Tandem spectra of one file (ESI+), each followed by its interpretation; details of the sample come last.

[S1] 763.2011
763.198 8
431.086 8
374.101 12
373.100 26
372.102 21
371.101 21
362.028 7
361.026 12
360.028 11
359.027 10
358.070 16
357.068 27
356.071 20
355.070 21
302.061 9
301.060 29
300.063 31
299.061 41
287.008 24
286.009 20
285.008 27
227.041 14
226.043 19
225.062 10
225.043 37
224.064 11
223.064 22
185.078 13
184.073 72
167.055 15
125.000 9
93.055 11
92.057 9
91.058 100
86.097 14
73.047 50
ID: Unknown. It comes off at 7.7 min.

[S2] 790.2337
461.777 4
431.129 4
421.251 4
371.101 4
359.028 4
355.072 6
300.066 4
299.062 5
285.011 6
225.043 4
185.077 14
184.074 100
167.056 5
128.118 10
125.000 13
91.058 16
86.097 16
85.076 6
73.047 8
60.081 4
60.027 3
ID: Not annotated. It comes off at 7.8 min.

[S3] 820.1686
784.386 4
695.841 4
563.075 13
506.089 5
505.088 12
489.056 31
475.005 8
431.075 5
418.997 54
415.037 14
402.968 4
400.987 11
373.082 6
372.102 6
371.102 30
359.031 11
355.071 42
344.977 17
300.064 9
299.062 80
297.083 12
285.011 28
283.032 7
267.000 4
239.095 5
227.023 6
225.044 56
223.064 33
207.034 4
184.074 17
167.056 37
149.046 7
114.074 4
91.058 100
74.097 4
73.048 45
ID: Likely siloxane background ion. It comes off at 7.7 min.

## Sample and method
Species: Homo sapiens
Preparation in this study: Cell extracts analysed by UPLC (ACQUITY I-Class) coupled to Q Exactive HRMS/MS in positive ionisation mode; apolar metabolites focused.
This injection: treatment: sham control; method: positive mode LC-MS, Q Exactive; material: cancer cell extract
Dataset: Identification of a high-order synergistic combination of repurposed drugs to treat sunitinib-resistant renal cell carcinoma
Tags: cancer cells
